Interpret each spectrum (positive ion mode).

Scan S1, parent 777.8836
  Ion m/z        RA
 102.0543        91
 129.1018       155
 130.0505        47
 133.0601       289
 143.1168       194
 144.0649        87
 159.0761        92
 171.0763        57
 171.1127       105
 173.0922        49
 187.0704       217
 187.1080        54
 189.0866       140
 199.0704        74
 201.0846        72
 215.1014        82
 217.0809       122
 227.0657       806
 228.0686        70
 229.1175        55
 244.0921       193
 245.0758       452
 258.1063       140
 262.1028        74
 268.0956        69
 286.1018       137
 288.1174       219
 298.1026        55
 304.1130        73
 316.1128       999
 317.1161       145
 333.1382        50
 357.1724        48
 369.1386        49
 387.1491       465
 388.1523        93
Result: Fragments with one fitting formula: 144.0649 C6H10NO3+, 102.0543 C4H8NO2+. No confident formula. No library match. Retention 225 s.

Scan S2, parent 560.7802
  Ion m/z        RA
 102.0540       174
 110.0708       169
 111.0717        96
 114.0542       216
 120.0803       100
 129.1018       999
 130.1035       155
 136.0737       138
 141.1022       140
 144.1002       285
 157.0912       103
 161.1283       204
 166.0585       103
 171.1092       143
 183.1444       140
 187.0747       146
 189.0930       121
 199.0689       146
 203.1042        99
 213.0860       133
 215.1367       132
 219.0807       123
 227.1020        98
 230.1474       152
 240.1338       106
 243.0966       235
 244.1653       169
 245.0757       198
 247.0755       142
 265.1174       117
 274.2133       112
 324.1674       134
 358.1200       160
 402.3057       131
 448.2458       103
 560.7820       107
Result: Fragments with one fitting formula: 141.1022 C7H13N2O+, 114.0542 C5H8NO2+, 102.0540 C4H8NO2+. No confident formula. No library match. Retention 222 s.

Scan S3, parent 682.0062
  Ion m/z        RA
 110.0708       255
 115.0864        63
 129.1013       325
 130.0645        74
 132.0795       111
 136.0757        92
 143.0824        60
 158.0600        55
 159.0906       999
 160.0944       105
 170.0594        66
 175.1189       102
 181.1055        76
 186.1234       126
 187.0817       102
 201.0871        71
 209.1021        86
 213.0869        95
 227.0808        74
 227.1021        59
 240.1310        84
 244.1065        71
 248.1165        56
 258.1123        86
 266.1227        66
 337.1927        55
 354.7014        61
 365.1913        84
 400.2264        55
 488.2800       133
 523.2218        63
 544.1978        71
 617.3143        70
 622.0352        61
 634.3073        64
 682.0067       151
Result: Fragments with one fitting formula: 159.0906 C10H11N2+, 136.0757 C8H10NO+, 132.0795 C9H10N+, 130.0645 C9H8N+, 115.0864 C5H11N2O+. Possible markers: 159.0906 (tryptophan immonium). No confident formula. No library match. Retention 220 s.

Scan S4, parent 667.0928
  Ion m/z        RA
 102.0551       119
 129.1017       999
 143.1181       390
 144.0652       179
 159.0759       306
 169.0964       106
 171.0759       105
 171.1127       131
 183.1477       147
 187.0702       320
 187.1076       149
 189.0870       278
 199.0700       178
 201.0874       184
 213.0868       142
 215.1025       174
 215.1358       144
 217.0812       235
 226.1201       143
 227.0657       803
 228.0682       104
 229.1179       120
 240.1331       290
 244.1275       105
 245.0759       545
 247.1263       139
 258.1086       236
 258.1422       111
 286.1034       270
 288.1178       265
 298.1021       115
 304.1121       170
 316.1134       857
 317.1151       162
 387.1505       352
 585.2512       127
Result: Fragments with one fitting formula: 159.0759 C6H11N2O3+, 144.0652 C6H10NO3+, 143.1181 C7H15N2O+, 102.0551 C4H8NO2+. No confident formula. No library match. Retention 216 s.

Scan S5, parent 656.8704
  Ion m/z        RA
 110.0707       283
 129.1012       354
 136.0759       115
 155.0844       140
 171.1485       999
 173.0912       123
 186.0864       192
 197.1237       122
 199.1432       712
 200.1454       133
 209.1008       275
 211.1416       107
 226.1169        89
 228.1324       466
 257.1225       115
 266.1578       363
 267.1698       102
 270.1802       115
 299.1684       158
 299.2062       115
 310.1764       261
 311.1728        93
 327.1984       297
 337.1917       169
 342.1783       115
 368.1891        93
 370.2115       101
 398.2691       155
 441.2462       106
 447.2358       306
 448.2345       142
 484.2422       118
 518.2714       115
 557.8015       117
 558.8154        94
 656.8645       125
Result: Fragments with one fitting formula: 173.0912 C7H13N2O3+, 155.0844 C12H11+, 136.0759 C8H10NO+, 110.0707 C5H8N3+. Possible markers: 110.0707 (histidine immonium). No confident formula. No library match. Retention 224 s.

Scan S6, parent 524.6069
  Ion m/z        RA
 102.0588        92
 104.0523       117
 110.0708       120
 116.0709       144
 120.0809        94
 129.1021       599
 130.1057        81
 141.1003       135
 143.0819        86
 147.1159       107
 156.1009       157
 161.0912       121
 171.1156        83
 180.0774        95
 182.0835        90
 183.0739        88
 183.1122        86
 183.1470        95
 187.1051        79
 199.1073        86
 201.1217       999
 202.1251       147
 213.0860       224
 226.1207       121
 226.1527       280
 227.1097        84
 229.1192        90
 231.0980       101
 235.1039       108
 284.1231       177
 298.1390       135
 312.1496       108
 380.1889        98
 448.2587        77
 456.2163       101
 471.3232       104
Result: Fragments with one fitting formula: 171.1156 C13H15+, 161.0912 C6H13N2O3+, 147.1159 C11H15+, 116.0709 C5H10NO2+, 110.0708 C5H8N3+. No confident formula. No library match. Retention 215 s.

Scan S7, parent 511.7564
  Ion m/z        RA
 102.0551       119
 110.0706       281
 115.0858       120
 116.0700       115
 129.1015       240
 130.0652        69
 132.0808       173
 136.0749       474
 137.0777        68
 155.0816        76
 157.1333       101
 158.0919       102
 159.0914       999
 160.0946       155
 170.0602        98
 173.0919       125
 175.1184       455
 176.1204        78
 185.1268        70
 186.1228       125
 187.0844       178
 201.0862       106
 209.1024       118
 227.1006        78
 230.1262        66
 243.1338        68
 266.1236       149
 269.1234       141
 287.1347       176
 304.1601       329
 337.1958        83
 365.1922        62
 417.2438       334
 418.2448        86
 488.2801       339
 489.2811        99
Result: Fragments with one fitting formula: 159.0914 C10H11N2+, 157.1333 C8H17N2O+, 132.0808 C9H10N+, 130.0652 C9H8N+, 116.0700 C5H10NO2+, 115.0858 C5H11N2O+, 110.0706 C5H8N3+, 102.0551 C4H8NO2+. Possible markers: 159.0914 (tryptophan immonium), 110.0706 (histidine immonium). No confident formula. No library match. Retention 220 s.

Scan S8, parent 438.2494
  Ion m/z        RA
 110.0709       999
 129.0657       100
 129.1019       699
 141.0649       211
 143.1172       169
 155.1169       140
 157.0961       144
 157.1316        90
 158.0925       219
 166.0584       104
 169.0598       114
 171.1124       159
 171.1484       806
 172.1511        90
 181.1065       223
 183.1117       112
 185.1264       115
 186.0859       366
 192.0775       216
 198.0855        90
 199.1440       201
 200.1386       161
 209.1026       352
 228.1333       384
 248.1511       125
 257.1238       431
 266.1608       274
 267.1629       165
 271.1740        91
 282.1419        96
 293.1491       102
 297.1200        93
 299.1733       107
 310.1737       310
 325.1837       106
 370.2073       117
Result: Fragments with one fitting formula: 169.0598 C7H9N2O3+, 141.0649 C6H9N2O2+. No confident formula. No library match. Retention 225 s.

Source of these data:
Organism or sample type: Homo sapiens
MS platform: maXis
Sample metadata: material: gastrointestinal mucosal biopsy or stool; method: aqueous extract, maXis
Title: Human dataset
Tags: Human, Gastrointestinal tract
